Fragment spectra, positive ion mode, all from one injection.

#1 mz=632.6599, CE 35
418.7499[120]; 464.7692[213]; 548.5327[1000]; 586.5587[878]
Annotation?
Likely inorganic or metal-containing ion. RT = 682 s

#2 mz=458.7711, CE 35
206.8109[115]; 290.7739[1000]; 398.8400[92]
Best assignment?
Likely inorganic or metal-containing ion. RT = 667 s

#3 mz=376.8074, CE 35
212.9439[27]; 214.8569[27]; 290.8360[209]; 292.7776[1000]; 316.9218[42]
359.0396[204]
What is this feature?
Likely inorganic or metal-containing ion. RT = 672 s

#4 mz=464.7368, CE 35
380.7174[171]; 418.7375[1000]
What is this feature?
Likely inorganic or metal-containing ion. A better scan would help confirm this. RT = 678 s

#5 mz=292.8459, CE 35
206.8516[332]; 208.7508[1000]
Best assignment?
Likely inorganic or metal-containing ion. A better scan would help confirm this. RT = 670 s

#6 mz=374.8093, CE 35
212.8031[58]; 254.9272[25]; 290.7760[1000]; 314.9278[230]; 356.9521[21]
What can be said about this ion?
Likely inorganic or metal-containing ion. RT = 667 s

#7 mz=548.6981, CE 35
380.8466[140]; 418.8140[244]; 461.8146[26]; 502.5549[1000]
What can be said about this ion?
Likely inorganic or metal-containing ion. RT = 682 s

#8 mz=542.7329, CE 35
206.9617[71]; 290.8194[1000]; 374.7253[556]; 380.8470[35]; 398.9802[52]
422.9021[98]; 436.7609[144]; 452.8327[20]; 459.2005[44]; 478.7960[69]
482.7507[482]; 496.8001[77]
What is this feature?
Likely inorganic or metal-containing ion. RT = 667 s

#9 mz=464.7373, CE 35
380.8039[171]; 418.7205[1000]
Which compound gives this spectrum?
Likely inorganic or metal-containing ion. RT = 676 s

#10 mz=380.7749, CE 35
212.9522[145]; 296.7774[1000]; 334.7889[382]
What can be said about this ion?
Likely inorganic or metal-containing ion. A better scan would help confirm this. RT = 680 s

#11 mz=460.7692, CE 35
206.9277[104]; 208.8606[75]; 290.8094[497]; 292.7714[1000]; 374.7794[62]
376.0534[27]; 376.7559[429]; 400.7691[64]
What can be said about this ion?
Likely inorganic or metal-containing ion. RT = 668 s

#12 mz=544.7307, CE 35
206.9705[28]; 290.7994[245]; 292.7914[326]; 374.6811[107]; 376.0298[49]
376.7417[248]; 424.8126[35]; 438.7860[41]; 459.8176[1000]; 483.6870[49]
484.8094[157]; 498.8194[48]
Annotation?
Likely inorganic or metal-containing ion. RT = 669 s

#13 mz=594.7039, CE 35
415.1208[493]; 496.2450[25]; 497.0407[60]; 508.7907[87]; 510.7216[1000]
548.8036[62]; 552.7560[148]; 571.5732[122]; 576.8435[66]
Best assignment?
Likely inorganic or metal-containing ion. RT = 679 s

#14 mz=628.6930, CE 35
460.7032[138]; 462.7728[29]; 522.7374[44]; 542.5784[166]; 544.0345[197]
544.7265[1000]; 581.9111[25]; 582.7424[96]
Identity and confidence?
Likely inorganic or metal-containing ion. RT = 672 s

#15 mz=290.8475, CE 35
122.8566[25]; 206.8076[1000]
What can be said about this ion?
Likely inorganic or metal-containing ion. A better scan would help confirm this. RT = 665 s

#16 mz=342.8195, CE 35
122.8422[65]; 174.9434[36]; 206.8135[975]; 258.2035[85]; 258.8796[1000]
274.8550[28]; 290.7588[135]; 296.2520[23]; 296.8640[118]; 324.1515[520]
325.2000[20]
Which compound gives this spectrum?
Likely inorganic or metal-containing ion. RT = 676 s

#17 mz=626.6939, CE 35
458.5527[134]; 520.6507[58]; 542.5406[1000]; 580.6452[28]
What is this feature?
Likely inorganic or metal-containing ion. RT = 669 s

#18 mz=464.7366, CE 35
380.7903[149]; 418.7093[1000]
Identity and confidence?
Likely inorganic or metal-containing ion. A better scan would help confirm this. RT = 680 s

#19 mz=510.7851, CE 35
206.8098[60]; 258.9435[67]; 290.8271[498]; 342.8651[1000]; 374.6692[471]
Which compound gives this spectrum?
Likely inorganic or metal-containing ion. RT = 687 s

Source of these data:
Listed for the study as a whole: Petroselinum crispum, blank sample
Instrument: LTQ-FT (Thermo Fisher Scientific)
Sample: tissue: shoot; cultivar: Paramount; treatment: cultivation shelf grown; organism: Petroselinum crispum
Study: LC-MS analysis of parsley
Accession: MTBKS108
